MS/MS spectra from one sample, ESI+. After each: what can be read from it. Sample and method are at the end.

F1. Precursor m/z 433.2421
91.056 (199)
125.097 (321) = C8H13O+
137.096 (231) = C9H13O+
171.100 (652) = C9H15O3+
173.872 (231)
179.077 (222)
189.109 (331)
191.119 (212)
217.137 (199)
227.127 (517) = C12H19O4+
245.137 (999) = C12H21O5+
299.091 (212)
311.200 (206)
351.202 (222) = C16H31O8+
397.224 (260) = C21H33O7+
398.227 (206)
415.234 (874) = C21H35O8+
416.236 (312)
Ion formula probably C21H37O9+. Observed at 4.4 min.

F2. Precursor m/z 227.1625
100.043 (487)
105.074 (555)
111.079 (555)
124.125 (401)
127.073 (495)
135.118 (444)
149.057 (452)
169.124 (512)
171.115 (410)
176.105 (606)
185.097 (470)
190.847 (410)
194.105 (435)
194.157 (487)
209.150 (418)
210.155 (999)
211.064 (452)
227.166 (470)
Ion formula probably C13H23O3+. The call may need more than this one scan. Some main peaks are unassigned, so the spectrum may be mixed. Observed at 4.3 min.

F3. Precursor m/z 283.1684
98.066 (70)
107.048 (999) = C7H7O+
108.049 (196)
117.074 (86)
125.062 (81)
133.064 (354) = C9H9O+
147.080 (96) = C10H11O+
167.178 (73)
177.156 (90)
189.128 (231) = C13H17O+
206.140 (71)
210.913 (100)
224.168 (88)
239.152 (73)
247.165 (70)
265.184 (81)
267.192 (88)
283.168 (495) = C19H23O2+ precursor
Likely formula C19H22O2 ([M+H]+, ion C19H23O2+). Observed at 4.4 min.

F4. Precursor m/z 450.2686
107.090 (156)
109.099 (222)
125.095 (513) = C8H13O+
140.099 (148)
171.102 (308) = C9H15O3+
189.114 (142)
227.128 (769) = C12H19O4+
228.131 (297)
245.137 (999) = C12H21O5+
275.199 (137) = C18H27O2+
305.169 (144)
363.240 (146)
397.220 (341) = C21H33O7+
415.233 (851) = C21H35O8+
416.237 (207)
417.245 (209)
433.347 (156)
447.246 (183)
Ion formula probably C21H40NO9+. Observed at 4.4 min.

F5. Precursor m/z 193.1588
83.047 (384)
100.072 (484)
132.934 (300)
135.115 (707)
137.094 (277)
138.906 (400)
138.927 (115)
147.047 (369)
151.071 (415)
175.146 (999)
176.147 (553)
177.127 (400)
Ion formula C13H21O+; adduct and structure open. This scan alone may not settle the call. Some main peaks are unassigned, so the spectrum may be mixed. Observed at 4.3 min.

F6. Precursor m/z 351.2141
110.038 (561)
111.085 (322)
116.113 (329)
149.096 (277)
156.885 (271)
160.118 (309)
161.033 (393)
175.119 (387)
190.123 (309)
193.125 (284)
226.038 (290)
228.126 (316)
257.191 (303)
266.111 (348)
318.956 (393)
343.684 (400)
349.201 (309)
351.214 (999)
Ion formula probably C18H32NaO5+. Another ion of the same compound would help confirm this. Some main peaks are unassigned, so the spectrum may be mixed. Observed at 4.6 min.

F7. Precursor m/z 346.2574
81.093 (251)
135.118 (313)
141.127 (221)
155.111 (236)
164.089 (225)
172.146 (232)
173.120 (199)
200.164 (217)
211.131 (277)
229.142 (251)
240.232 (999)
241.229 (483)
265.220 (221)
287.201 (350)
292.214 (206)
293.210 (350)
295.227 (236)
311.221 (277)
Ion formula probably C18H36NO5+. This scan alone may not settle the call. Observed at 4.6 min.

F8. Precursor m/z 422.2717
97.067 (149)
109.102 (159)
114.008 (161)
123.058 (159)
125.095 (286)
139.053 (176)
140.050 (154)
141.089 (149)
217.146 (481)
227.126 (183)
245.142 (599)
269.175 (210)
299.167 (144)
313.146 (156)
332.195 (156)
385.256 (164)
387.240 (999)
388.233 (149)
Ion formula probably C20H40NO8+. This scan alone may not settle the call. Observed at 4.3 min.

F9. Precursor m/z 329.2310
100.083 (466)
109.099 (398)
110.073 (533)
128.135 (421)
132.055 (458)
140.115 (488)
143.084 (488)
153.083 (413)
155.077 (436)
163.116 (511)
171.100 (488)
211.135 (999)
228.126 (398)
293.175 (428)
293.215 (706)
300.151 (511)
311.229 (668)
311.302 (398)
Ion formula probably C18H33O5+. This scan alone may not settle the call. Some main peaks are unassigned, so the spectrum may be mixed. Observed at 4.6 min.

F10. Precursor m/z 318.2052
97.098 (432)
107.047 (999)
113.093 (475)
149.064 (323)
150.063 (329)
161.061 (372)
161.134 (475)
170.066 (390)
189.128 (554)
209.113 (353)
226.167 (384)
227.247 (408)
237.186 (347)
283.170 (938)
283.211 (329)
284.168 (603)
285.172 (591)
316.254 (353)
Ion formula probably C19H28NO3+. This scan alone may not settle the call. Some main peaks are unassigned, so the spectrum may be mixed. Observed at 4.5 min.

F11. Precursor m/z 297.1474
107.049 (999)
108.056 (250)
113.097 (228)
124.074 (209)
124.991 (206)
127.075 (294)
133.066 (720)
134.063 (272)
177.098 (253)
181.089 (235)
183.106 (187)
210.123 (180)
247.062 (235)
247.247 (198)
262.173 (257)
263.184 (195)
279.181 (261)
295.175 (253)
Ion formula probably C19H21O3+. This scan alone may not settle the call. Some main peaks are unassigned, so the spectrum may be mixed. Observed at 4.5 min.

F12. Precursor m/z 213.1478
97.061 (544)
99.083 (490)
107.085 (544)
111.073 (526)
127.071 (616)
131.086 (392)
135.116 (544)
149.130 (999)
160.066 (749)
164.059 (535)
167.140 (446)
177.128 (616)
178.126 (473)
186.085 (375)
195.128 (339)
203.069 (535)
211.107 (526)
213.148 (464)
Ion formula C12H21O3+; adduct and structure open. This scan alone may not settle the call. Some main peaks are unassigned, so the spectrum may be mixed. Observed at 4.3 min.

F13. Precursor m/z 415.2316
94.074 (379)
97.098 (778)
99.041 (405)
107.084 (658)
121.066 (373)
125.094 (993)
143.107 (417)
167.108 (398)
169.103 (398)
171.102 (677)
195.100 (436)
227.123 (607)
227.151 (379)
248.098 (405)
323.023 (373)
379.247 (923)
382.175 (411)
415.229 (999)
Ion formula C21H35O8+; adduct and structure open. Another ion of the same compound would help confirm this. Some main peaks are unassigned, so the spectrum may be mixed. Observed at 4.4 min.

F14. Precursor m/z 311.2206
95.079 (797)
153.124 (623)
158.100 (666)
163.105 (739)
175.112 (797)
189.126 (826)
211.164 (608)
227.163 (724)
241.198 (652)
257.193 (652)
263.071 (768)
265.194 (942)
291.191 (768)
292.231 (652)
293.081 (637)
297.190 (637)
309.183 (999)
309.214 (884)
Unknown. Observed at 4.5 min.

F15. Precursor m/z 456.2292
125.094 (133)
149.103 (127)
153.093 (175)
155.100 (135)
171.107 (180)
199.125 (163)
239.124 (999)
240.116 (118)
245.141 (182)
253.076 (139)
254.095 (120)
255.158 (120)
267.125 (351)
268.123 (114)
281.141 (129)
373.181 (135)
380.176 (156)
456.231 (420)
Not annotated. Observed at 4.4 min.

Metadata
Source: Homo sapiens
MS platform: maXis
Method: C18 positive ESI, maXis Q-TOF
Clinical group: healthy
Material: skin swab, Arm
Time: week 8
Treatment: personal products resumed
Data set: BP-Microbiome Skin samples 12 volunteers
